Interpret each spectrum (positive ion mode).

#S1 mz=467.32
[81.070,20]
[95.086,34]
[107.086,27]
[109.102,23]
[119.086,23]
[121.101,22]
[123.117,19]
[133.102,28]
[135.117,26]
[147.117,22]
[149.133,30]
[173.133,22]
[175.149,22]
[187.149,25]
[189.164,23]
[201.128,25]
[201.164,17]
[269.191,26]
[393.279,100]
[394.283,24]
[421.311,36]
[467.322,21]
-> Low-mass fragments fit 173.133 C13H17+, 149.133 C11H17+, 119.086 C9H11+, 109.102 C8H13+, 107.086 C8H11+, 95.086 C7H11+, 81.070 C6H9+. RT = 373 s

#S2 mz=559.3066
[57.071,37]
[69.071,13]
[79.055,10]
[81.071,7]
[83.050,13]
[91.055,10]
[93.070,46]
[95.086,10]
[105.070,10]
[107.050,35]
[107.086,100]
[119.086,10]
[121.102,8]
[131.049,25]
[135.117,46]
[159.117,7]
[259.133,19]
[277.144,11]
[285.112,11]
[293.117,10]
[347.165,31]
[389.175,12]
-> Low-mass fragments fit 119.086 C9H11+, 107.086 C8H11+, 105.070 C8H9+, 95.086 C7H11+, 93.070 C7H9+, 91.055 C7H7+, 69.071 C5H9+, 57.071 C4H9+. RT = 373 s

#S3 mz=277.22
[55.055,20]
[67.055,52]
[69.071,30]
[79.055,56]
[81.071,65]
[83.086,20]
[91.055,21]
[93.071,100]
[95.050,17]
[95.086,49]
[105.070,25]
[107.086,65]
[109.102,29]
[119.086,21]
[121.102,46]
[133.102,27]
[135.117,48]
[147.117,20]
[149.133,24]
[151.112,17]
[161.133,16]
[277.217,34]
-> Low-mass fragments fit 69.071 C5H9+, 67.055 C5H7+, 55.055 C4H7+. RT = 374 s

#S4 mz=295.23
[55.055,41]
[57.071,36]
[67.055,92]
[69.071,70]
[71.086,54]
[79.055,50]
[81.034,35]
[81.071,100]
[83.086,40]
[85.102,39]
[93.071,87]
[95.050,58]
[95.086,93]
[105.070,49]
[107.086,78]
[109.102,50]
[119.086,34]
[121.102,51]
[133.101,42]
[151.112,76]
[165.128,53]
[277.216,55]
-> Low-mass fragments fit 95.086 C7H11+, 93.071 C7H9+, 81.071 C6H9+, 79.055 C6H7+, 71.086 C5H11+, 69.071 C5H9+, 67.055 C5H7+, 55.055 C4H7+. RT = 374 s

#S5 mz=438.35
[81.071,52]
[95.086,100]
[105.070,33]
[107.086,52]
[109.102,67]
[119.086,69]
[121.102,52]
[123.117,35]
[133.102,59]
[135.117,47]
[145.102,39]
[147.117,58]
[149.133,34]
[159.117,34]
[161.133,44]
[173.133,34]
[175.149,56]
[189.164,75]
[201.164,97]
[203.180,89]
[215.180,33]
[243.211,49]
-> Low-mass fragments fit 173.133 C13H17+, 161.133 C12H17+, 149.133 C11H17+, 119.086 C9H11+, 109.102 C8H13+, 107.086 C8H11+, 95.086 C7H11+, 81.071 C6H9+. RT = 375 s

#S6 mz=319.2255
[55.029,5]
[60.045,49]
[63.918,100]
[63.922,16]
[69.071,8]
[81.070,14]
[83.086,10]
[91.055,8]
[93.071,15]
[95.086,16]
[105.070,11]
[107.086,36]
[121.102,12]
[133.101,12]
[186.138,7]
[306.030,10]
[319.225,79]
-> Low-mass fragments fit 107.086 C8H11+, 105.070 C8H9+, 95.086 C7H11+, 93.071 C7H9+, 83.086 C6H11+, 81.070 C6H9+, 69.071 C5H9+, 60.045 C2H6NO+. RT = 376 s

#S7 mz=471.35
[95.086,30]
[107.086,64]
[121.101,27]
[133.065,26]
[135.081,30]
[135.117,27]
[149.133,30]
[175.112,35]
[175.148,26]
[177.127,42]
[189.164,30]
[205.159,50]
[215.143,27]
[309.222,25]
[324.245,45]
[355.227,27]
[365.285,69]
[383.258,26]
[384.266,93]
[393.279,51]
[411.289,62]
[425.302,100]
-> Low-mass fragments fit 149.133 C11H17+, 107.086 C8H11+, 95.086 C7H11+. RT = 376 s

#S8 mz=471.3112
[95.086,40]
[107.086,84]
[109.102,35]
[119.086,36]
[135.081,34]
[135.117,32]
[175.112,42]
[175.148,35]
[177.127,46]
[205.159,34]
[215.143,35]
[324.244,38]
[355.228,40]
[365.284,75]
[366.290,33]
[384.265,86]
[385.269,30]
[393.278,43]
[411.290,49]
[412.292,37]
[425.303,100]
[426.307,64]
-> Low-mass fragments fit 119.086 C9H11+, 109.102 C8H13+, 107.086 C8H11+, 95.086 C7H11+. RT = 376 s

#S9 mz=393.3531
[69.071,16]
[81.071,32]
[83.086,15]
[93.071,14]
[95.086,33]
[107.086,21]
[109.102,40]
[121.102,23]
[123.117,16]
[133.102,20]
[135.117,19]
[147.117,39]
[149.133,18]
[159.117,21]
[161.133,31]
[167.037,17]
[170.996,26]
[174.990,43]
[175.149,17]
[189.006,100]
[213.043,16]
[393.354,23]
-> Low-mass fragments fit 161.133 C12H17+, 149.133 C11H17+, 109.102 C8H13+, 107.086 C8H11+, 95.086 C7H11+, 83.086 C6H11+, 81.071 C6H9+, 69.071 C5H9+. RT = 377 s

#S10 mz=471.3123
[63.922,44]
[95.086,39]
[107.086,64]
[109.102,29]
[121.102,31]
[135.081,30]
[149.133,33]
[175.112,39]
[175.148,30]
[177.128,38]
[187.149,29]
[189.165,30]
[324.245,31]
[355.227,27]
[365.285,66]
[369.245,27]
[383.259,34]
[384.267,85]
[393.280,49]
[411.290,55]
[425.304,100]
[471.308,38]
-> Low-mass fragments fit 149.133 C11H17+, 109.102 C8H13+, 107.086 C8H11+, 95.086 C7H11+. RT = 377 s

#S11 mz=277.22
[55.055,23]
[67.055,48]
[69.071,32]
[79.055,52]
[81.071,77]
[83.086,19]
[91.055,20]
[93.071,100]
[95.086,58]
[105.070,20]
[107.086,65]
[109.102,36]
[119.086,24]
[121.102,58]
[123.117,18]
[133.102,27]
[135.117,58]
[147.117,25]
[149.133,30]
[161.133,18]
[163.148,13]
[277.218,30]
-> Low-mass fragments fit 69.071 C5H9+, 67.055 C5H7+, 55.055 C4H7+. RT = 377 s

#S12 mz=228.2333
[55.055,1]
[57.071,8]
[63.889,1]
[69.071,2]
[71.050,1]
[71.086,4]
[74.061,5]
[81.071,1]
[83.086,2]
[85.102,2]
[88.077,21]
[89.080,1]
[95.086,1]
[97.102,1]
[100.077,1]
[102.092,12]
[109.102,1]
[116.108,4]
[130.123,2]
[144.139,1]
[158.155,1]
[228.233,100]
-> Low-mass fragments fit 88.077 C4H10NO+, 85.102 C6H13+, 83.086 C6H11+, 74.061 C3H8NO+, 71.086 C5H11+, 69.071 C5H9+, 57.071 C4H9+. RT = 378 s

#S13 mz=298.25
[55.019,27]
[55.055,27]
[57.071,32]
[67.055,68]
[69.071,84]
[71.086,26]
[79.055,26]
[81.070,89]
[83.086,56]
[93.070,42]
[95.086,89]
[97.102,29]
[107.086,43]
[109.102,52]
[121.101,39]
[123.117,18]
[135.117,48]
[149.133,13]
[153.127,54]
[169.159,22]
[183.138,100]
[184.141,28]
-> Low-mass fragments fit 109.102 C8H13+, 107.086 C8H11+, 95.086 C7H11+, 93.070 C7H9+, 83.086 C6H11+, 81.070 C6H9+, 69.071 C5H9+, 67.055 C5H7+. RT = 379 s

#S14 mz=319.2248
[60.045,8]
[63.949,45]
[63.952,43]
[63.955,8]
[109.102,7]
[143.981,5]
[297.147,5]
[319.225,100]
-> Low-mass fragments fit 109.102 C8H13+, 60.045 C2H6NO+. RT = 379 s

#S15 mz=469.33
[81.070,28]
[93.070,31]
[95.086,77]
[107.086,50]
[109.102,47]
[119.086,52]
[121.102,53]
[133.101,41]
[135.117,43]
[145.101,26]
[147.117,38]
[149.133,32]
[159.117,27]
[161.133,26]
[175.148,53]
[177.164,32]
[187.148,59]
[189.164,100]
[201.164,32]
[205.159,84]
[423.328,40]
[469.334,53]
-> Low-mass fragments fit 161.133 C12H17+, 149.133 C11H17+, 119.086 C9H11+, 109.102 C8H13+, 107.086 C8H11+, 95.086 C7H11+, 93.070 C7H9+, 81.070 C6H9+. RT = 381 s

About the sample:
Organism or sample type: Euphorbiaceae
Instrument: Q-Exactive Plus
Preparation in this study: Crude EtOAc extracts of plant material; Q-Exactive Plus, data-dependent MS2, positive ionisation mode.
Setting: New Caledonia
Method: Q-Exactive Plus, ddMS2, positive mode
Material: plant crude extract
Extract: ethyl acetate
Study: New Caledonian Euphorbiaceae part1
